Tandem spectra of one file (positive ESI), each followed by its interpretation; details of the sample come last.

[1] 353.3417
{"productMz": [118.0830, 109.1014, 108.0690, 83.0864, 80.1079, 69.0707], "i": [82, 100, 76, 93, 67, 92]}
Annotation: Best ion formula, uncertain: C23H45O2+. The spectrum may be mixed. Observed at 4.7 min. CE 30.
Peaks: m/z 109.1014 C8H13+; m/z 83.0864 C6H11+; m/z 69.0707 C5H9+

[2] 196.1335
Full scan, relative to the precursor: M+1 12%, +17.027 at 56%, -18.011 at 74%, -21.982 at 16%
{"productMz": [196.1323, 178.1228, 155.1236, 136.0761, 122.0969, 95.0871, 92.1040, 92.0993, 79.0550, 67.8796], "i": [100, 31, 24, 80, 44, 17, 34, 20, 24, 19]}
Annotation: Neutral losses: H2O to 178.1228. Low-mass fragments fit 136.0761 C8H10NO+, 122.0969 C8H12N+, 79.0550 C6H7+. Possible markers: 136.0761 (tyrosine immonium). Observed at 4.9 min. CE 30.

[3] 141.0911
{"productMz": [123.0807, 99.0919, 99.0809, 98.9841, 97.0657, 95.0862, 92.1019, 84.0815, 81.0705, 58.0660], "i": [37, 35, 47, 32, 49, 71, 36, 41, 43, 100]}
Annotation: Neutral losses: H2O to 123.0807, C2H2O to 99.0809, CH2O2 to 95.0862, C2H4O2 to 81.0705. Low-mass fragments fit 99.0919 C5H11N2+, 99.0809 C6H11O+, 97.0657 C6H9O+, 95.0862 C7H11+, 84.0815 C5H10N+, 81.0705 C6H9+. Possible markers: 84.0815 (lysine or pipecolate immonium). The spectrum may be mixed. Observed at 4.9 min. CE 30.

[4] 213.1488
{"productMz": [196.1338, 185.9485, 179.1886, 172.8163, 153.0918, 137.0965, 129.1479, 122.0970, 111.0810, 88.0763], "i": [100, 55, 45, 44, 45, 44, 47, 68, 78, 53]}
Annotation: Best ion formula, uncertain: C12H21O3+. This scan alone may not settle the call. Much of the strong signal is not assigned to this ion. The spectrum may be mixed. Observed at 4.8 min. CE 30.

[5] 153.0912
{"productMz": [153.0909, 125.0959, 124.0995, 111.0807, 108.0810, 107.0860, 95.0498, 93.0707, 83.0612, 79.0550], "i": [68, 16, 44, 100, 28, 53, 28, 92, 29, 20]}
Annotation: Ion formula C9H13O2+; adduct and structure open. This scan alone may not settle the call. The spectrum may be mixed. Observed at 4.9 min. CE 30.
Peaks: m/z 153.0909 C9H13O2+ (precursor); m/z 125.0959 C8H13O+; m/z 111.0807 C7H11O+; m/z 107.0860 C8H11+; m/z 95.0498 C6H7O+; m/z 93.0707 C7H9+; m/z 79.0550 C6H7+

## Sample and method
Source: Homo sapiens
Mass spectrometer: Thermo Q Exactive Orbitrap
Sample: strain: A375; method: positive ion mode, C18 reversed phase; material: melanoma cells; extract: methanol; chromatography: Reversed phase; Phenomenex Kinetex C18 (30 x 2.1mm,1.7 um)
Dataset: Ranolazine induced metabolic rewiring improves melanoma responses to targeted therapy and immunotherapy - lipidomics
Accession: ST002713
